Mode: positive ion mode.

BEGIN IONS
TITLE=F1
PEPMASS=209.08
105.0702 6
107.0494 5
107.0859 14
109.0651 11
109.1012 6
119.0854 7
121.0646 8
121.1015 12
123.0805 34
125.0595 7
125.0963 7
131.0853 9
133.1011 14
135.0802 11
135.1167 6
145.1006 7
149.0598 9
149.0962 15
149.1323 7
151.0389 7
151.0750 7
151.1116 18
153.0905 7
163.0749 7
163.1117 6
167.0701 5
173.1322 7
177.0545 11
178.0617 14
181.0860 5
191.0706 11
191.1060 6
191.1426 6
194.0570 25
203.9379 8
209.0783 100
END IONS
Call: Low-mass fragments fit 149.0962 C10H13O+, 133.1011 C10H13+, 131.0853 C10H11+, 125.0963 C8H13O+, 123.0805 C8H11O+, 121.1015 C9H13+, 119.0854 C9H11+, 109.1012 C8H13+, 109.0651 C7H9O+, 107.0859 C8H11+, 107.0494 C7H7O+, 105.0702 C8H9+. Retention time: 1.5 min.

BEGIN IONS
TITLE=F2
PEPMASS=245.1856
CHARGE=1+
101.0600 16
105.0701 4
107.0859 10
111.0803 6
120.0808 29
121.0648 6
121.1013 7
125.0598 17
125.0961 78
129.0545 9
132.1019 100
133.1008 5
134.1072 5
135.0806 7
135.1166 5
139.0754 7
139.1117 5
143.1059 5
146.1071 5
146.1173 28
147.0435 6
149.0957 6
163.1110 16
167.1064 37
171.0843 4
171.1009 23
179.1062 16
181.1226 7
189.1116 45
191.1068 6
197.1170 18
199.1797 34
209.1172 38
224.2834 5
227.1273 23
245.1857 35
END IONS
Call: Low-mass fragments fit 132.1019 C6H14NO2+, 125.0961 C8H13O+, 101.0600 C5H9O2+. Retention time: 1.5 min.

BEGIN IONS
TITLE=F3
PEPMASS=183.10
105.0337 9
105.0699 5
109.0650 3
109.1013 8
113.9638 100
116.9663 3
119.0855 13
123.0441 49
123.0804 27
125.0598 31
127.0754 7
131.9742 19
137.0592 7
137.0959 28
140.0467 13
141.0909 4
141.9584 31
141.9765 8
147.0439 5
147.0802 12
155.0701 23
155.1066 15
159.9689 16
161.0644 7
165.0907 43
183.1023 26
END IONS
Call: Low-mass fragments fit 127.0754 C7H11O2+, 125.0598 C7H9O2+, 123.0804 C8H11O+, 123.0441 C7H7O2+, 119.0855 C9H11+, 109.1013 C8H13+, 105.0699 C8H9+. Retention time: 1.5 min.

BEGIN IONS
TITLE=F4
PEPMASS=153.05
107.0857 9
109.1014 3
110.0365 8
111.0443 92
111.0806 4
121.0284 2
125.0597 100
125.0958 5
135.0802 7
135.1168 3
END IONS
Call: Not annotated. Retention time: 1.6 min.

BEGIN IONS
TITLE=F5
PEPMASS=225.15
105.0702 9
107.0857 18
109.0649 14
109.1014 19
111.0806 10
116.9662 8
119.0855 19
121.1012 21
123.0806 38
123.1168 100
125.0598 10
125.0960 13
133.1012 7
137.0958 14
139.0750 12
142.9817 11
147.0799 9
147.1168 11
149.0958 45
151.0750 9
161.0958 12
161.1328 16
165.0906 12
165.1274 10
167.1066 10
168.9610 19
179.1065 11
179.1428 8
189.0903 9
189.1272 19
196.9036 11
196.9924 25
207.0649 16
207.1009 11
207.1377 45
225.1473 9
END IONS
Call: Low-mass fragments fit 165.1274 C11H17O+, 161.1328 C12H17+, 147.1168 C11H15+, 133.1012 C10H13+, 125.0598 C7H9O2+, 123.1168 C9H15+, 123.0806 C8H11O+, 121.1012 C9H13+, 119.0855 C9H11+, 111.0806 C7H11O+, 109.1014 C8H13+, 109.0649 C7H9O+, 107.0857 C8H11+, 105.0702 C8H9+. Retention time: 1.5 min.

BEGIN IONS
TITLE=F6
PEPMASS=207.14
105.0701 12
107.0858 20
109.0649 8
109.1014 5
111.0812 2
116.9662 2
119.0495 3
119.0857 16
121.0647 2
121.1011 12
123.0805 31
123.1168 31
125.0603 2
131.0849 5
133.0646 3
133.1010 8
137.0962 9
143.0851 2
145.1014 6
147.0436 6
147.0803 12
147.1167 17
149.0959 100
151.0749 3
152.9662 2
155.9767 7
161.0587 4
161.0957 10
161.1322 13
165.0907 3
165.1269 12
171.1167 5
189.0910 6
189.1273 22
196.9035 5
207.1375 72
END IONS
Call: Low-mass fragments fit 145.1014 C11H13+, 137.0962 C9H13O+, 119.0857 C9H11+, 109.1014 C8H13+, 109.0649 C7H9O+, 107.0858 C8H11+, 105.0701 C8H9+. Retention time: 1.5 min.

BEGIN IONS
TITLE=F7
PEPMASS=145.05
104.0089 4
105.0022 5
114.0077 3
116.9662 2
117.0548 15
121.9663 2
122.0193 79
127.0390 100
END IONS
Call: Low-mass fragments fit 127.0390 C6H7O3+, 117.0548 C5H9O3+. Retention time: 1.5 min.

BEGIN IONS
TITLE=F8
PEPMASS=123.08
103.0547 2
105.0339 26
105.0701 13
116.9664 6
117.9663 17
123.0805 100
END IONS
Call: Low-mass fragments fit 105.0701 C8H9+. Retention time: 1.5 min.

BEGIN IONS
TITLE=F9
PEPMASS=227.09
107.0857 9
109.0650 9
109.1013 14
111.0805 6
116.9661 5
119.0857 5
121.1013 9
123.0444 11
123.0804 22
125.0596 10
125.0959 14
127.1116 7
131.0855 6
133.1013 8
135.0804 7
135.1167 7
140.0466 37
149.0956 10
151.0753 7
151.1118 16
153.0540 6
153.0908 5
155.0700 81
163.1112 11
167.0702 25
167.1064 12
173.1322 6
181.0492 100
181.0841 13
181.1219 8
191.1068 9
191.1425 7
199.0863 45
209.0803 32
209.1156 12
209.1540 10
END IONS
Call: Low-mass fragments fit 151.1118 C10H15O+, 123.0444 C7H7O2+, 121.1013 C9H13+, 119.0857 C9H11+, 111.0805 C7H11O+, 109.1013 C8H13+, 109.0650 C7H9O+, 107.0857 C8H11+. Retention time: 1.5 min.

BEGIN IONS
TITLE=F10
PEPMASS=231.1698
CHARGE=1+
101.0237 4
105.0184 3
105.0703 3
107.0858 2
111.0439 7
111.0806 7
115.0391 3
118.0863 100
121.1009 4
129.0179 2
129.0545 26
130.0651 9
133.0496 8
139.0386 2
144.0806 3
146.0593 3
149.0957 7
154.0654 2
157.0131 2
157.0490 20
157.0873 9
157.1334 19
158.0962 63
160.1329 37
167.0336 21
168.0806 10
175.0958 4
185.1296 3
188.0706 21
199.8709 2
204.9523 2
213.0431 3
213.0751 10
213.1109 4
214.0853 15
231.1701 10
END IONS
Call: Low-mass fragments fit 118.0863 C5H12NO2+, 111.0806 C7H11O+. Retention time: 1.5 min.

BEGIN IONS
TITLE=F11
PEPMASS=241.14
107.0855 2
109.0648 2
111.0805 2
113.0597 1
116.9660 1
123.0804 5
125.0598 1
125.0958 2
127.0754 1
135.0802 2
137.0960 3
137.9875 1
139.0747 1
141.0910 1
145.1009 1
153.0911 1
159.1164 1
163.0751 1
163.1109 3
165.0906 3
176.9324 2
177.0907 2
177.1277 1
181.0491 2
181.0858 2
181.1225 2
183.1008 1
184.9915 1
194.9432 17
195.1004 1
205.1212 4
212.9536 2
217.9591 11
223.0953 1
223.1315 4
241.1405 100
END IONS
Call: No confident match or formula. Retention time: 1.5 min.

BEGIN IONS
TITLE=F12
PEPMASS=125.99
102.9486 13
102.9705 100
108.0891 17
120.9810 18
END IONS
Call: Likely inorganic or metal-containing ion. Estimated probability 0.80. Retention time: 1.6 min.

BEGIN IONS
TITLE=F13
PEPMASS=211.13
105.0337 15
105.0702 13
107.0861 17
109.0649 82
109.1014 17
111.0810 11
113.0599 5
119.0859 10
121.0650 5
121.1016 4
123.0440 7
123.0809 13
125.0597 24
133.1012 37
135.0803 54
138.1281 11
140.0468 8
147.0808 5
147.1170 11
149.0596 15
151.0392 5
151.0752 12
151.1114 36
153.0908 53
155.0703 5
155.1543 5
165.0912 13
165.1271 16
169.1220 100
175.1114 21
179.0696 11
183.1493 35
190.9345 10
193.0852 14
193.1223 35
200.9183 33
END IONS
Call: Low-mass fragments fit 138.1281 C9H16N+. Retention time: 1.5 min.

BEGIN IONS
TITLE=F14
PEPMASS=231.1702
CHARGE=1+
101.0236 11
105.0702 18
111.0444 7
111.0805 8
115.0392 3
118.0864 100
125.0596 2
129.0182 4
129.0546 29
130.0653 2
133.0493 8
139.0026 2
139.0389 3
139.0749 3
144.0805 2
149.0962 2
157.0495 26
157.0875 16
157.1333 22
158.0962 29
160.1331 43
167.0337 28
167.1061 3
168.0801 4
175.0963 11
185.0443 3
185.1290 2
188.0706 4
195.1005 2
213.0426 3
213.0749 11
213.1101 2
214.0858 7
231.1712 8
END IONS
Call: Low-mass fragments fit 129.0546 C6H9O3+, 118.0864 C5H12NO2+, 111.0805 C7H11O+, 101.0236 C4H5O3+. Retention time: 1.5 min.

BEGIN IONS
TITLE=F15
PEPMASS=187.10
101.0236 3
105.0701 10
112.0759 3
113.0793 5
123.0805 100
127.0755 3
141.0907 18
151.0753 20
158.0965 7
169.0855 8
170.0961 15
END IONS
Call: Low-mass fragments fit 170.0961 C12H12N+, 158.0965 C11H12N+. Retention time: 1.5 min.

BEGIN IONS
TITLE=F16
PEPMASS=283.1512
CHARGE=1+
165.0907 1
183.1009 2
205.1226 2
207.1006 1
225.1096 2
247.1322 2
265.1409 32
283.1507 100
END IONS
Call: No annotation. Retention time: 1.5 min.

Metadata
The study covers: Homo sapiens, Felis catus
MS platform: qExactive
Study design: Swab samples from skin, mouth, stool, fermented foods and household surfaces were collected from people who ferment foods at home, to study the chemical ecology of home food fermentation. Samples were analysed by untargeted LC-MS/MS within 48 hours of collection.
Extract: 70% methanol swab extract
Method: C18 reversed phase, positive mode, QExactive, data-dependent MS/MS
Data set: Fermentation Festival Samples GNPS
Tags: Fermentation
